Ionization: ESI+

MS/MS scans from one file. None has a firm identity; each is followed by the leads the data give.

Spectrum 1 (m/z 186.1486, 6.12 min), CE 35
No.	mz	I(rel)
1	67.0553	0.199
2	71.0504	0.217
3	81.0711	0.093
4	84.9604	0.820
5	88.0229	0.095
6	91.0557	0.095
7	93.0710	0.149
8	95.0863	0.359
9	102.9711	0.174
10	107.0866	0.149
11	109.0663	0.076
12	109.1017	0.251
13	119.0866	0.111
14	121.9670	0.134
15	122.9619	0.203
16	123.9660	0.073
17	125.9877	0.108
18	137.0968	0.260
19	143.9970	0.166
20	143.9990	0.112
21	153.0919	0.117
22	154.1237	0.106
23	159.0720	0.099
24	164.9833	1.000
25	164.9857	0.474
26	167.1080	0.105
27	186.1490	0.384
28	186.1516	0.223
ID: The ion is C10H20NO2+. Much of the strong signal is not assigned to this ion.

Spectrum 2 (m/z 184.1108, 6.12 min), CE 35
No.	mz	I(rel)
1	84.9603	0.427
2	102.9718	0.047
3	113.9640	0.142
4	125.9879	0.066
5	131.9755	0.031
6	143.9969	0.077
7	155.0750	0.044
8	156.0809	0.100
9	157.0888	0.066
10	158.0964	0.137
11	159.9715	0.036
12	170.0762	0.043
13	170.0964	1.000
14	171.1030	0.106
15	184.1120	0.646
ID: C13H14N+; most likely C13H13N as [M+H]+. No structure assigned.
Peak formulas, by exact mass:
- 156.0809 = C11H10N+ loss of C2H4
- 158.0964 = C11H12N+ loss of C2H2
- 170.0964 = C12H12N+ loss of CH2
- 184.1120 = precursor

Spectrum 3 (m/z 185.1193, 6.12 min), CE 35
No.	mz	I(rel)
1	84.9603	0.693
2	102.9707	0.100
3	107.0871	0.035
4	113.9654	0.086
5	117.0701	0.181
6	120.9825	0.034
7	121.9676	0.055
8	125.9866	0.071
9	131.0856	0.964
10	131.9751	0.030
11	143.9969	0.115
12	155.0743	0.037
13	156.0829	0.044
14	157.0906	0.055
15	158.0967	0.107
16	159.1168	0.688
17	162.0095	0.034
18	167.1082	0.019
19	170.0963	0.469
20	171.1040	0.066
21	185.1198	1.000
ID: Small ions: 170.0963 C12H12N+, 158.0967 C11H12N+, 131.0856 C10H11+, 117.0701 C9H9+. No formula scored well. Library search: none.

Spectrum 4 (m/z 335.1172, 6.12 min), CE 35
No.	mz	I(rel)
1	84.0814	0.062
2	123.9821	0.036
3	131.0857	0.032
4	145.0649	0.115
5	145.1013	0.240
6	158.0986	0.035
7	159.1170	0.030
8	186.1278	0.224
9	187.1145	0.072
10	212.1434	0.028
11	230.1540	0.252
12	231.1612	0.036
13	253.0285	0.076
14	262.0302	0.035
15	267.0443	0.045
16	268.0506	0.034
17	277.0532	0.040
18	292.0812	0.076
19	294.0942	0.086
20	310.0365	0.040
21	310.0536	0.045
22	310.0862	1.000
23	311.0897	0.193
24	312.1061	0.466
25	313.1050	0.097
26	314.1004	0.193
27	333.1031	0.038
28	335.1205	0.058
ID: Likely metal adduct ion.

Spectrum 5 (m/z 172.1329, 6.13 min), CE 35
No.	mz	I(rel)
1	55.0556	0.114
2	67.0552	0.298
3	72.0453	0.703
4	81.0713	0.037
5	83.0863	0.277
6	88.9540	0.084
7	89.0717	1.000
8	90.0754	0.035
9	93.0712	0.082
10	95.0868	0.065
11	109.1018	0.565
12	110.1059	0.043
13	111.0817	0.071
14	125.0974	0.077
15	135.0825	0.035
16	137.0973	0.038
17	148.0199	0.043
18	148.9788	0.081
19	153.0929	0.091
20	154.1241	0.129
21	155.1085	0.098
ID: Best ion formula, uncertain: C9H18NO2+. The call may need more than this one scan.
Peak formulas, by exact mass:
- 67.0552 = C5H7+
- 72.0453 = C3H6NO+
- 83.0863 = C6H11+ loss of C3H7NO2
- 109.1018 = C8H13+ loss of CH5NO2

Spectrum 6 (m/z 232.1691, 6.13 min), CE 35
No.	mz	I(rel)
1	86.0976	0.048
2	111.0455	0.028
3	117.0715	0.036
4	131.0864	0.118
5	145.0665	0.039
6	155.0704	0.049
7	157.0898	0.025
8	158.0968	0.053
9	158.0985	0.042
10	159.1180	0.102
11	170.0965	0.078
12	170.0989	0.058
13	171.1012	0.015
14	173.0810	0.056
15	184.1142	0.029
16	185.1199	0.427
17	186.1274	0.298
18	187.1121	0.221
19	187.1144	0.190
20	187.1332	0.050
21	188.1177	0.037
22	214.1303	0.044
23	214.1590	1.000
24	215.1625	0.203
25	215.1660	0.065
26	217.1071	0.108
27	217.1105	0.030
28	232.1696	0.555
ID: Best ion formula, uncertain: C15H22NO+. The call may need more than this one scan.
Peak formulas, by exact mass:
- 131.0864 = C10H11+
- 158.0968 = C11H12N+ loss of C4H10O
- 170.0965 = C12H12N+ loss of C3H10O
- 185.1199 = C13H15N+•
- 186.1274 = C13H16N+ loss of C2H6O
- 187.1121 = C13H15O+ loss of C2H7N
- 214.1590 = C15H20N+ loss of H2O
- 232.1696 = precursor
Possible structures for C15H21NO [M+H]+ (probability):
- Indanyl-N-ethylbuphedrone, CCNC(CC)C(=O)c1ccc2c(c1)CCC2 0.31
- other 0.69

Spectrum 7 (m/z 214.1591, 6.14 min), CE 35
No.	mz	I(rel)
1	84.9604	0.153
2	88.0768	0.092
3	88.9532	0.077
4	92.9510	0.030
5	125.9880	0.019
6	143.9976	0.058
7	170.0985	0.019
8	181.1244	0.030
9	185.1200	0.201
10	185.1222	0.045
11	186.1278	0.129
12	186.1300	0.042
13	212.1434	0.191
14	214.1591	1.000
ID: Best ion formula, uncertain: C15H20N+. May be an in-source fragment.

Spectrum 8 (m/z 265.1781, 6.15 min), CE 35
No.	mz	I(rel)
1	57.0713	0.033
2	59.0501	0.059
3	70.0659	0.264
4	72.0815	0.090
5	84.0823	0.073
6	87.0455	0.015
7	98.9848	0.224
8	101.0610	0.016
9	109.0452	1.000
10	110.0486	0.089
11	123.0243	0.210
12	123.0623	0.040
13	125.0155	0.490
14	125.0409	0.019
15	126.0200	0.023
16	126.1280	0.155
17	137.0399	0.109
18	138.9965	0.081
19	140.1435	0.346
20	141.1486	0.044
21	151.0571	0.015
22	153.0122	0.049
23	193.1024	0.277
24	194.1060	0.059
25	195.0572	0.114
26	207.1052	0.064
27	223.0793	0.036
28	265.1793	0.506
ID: Small ions: 140.1435 C9H18N+, 126.1280 C8H16N+. No formula scored well. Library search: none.
